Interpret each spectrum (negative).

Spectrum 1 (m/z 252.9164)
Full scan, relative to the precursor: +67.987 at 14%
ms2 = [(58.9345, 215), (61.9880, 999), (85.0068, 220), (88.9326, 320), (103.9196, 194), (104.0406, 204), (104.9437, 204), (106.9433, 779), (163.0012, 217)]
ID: Likely inorganic or metal-containing ion. A better scan would help confirm this. It comes off at 2.8 min. Energy setting: 35.

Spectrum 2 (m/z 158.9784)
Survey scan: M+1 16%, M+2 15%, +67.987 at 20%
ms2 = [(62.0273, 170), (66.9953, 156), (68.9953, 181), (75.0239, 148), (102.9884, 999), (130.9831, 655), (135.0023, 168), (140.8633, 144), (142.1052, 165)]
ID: Probably not a sample metabolite as such: magnesium adduct ion, MgC3H3O6-. A better scan would help confirm this. It comes off at 2.7 min. Energy setting: 35.

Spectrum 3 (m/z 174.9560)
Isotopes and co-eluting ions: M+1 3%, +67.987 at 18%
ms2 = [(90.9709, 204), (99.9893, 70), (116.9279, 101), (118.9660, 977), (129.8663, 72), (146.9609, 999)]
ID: Probably not a sample metabolite as such: calcium adduct ion, CaC3H3O6-. It comes off at 2.7 min. Energy setting: 35.

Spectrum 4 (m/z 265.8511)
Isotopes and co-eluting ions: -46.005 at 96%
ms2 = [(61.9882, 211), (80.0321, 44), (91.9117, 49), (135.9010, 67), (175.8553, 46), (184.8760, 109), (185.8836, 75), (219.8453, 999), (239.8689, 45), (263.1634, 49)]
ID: Likely inorganic or metal-containing ion. It comes off at 2.8 min. Energy setting: 35.

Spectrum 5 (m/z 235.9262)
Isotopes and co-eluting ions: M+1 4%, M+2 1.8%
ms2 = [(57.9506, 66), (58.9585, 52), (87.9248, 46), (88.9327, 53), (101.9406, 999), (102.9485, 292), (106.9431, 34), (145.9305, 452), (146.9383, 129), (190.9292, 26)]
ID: Likely inorganic or metal-containing ion. It comes off at 2.7 min. Energy setting: 35.

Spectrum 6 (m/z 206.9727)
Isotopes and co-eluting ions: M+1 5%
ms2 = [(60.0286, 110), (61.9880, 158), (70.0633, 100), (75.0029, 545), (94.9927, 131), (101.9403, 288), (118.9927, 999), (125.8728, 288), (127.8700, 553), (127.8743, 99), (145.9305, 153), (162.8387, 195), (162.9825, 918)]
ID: Likely inorganic or metal-containing ion. It comes off at 2.8 min. Energy setting: 35.

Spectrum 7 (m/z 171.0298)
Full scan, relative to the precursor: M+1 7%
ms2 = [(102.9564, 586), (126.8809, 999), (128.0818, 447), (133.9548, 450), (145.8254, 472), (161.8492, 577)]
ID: Likely inorganic or metal-containing ion. It comes off at 2.7 min. Energy setting: 35.

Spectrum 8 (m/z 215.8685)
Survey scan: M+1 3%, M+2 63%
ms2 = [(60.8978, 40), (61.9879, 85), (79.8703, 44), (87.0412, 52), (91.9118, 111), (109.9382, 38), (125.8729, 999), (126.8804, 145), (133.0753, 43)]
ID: Likely inorganic or metal-containing ion. It comes off at 2.7 min. Energy setting: 35.

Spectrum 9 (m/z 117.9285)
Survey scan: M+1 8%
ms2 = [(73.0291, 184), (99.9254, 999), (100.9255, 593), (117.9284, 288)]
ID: Likely inorganic or metal-containing ion. It comes off at 2.7 min. Energy setting: 35.

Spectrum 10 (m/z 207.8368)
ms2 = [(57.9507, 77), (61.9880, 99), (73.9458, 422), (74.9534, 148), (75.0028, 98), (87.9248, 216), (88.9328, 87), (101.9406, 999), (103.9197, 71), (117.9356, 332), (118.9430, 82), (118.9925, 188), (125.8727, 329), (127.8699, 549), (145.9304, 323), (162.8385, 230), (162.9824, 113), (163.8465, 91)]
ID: Likely inorganic or metal-containing ion. The spectrum may be mixed. It comes off at 2.7 min. Energy setting: 35.

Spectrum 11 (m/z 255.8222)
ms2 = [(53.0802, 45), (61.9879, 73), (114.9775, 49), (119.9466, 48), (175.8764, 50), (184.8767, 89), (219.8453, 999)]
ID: Likely inorganic or metal-containing ion. It comes off at 2.7 min. Energy setting: 35.

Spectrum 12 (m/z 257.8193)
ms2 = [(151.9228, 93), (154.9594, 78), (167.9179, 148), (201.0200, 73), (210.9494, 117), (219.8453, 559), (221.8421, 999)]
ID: Likely inorganic or metal-containing ion. It comes off at 2.7 min. Energy setting: 35.

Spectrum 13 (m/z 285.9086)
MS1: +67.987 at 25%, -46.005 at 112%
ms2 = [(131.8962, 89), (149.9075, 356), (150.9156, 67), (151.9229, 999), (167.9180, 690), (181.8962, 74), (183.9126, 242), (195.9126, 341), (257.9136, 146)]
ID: Likely inorganic or metal-containing ion. It comes off at 2.8 min. Energy setting: 35.

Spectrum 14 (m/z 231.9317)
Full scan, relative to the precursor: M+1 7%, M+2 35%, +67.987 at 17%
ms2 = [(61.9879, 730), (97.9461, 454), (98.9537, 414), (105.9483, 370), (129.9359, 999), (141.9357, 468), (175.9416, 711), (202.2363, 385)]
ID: Likely inorganic or metal-containing ion. It comes off at 2.8 min. Energy setting: 35.

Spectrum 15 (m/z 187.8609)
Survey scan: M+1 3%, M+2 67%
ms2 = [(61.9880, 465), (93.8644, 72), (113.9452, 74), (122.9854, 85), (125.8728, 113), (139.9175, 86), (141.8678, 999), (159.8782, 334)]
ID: Likely inorganic or metal-containing ion. It comes off at 2.8 min. Energy setting: 35.

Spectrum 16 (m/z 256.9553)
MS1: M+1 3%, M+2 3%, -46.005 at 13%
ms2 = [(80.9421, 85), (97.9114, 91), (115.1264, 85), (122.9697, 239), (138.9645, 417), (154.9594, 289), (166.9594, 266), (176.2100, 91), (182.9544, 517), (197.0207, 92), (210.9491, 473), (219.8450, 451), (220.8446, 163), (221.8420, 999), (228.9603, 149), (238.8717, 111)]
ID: Likely inorganic or metal-containing ion. It comes off at 2.7 min. Energy setting: 35.

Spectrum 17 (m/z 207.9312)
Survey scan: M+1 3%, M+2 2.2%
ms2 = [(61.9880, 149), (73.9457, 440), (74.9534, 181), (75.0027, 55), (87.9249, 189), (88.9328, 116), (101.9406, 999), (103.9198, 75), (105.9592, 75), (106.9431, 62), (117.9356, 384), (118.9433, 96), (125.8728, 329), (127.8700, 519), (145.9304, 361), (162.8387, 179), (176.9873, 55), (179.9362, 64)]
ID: Likely inorganic or metal-containing ion. It comes off at 2.7 min. Energy setting: 35.

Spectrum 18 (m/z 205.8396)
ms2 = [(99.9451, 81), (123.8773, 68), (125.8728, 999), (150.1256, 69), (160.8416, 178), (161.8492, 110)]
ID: Likely inorganic or metal-containing ion. It comes off at 2.7 min. Energy setting: 35.

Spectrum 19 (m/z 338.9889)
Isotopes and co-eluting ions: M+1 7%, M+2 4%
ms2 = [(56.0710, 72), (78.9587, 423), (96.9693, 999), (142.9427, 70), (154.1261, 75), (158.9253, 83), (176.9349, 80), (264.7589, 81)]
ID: Ion C6H13O12P2-, likely [M-H]- of C6H14O12P2; structure open. A better scan would help confirm this. It comes off at 2.8 min. Energy setting: 35.
Structure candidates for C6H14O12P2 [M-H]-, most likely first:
- Fructose 2,6-bisphosphate, O=P(O)(O)OCC1OC(CO)(OP(=O)(O)O)C(O)C1O, p=29%
- Fosfructose, O=P(O)(O)OCC1OC(O)(COP(=O)(O)O)C(O)C1O, p=13%
- Glucose-1,6-diphosphate, O=P(O)(O)OCC1OC(OP(=O)(O)O)C(O)C(O)C1O, p=10%
- something else, p=48%
Peak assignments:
- 96.9693 = H2O4P-
- 78.9587 = O3P-

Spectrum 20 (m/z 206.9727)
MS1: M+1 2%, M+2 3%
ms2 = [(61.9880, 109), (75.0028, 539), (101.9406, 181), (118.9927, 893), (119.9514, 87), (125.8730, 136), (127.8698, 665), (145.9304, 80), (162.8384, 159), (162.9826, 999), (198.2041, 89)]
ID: Likely inorganic or metal-containing ion. It comes off at 2.7 min. Energy setting: 35.

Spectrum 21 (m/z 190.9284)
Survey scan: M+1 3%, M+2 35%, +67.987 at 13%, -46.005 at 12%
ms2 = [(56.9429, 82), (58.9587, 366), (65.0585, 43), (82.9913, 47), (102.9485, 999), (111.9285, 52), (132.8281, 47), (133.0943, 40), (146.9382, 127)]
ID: Likely inorganic or metal-containing ion. It comes off at 2.7 min. Energy setting: 35.

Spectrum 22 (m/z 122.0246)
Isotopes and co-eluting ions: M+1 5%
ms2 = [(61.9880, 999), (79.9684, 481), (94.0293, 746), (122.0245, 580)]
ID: Best ion formula, uncertain: C6H4NO2-. A better scan would help confirm this. Much of the strong signal is not assigned to this ion. It comes off at 2.8 min. Energy setting: 35.

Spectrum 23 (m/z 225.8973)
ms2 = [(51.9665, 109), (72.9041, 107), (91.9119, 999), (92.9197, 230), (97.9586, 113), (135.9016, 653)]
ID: Likely inorganic or metal-containing ion. It comes off at 2.7 min. Energy setting: 35.

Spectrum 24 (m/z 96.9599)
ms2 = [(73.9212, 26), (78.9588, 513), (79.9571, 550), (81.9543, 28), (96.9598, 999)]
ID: Likely inorganic or metal-containing ion. A better scan would help confirm this. It comes off at 2.7 min. Energy setting: 35.

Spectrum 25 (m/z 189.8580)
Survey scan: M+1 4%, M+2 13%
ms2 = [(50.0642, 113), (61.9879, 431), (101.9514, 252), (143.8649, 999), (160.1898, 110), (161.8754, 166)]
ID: Likely inorganic or metal-containing ion. A better scan would help confirm this. It comes off at 2.8 min. Energy setting: 35.

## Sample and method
Organism or sample type: Vibrio cholerae
Acquired on: Thermo Fusion Orbitrap
Sample metadata: strain: N16961 background; material: bacterial cells; method: rp neg; factor: mutanat; sample source: Bacterial origin
Dataset: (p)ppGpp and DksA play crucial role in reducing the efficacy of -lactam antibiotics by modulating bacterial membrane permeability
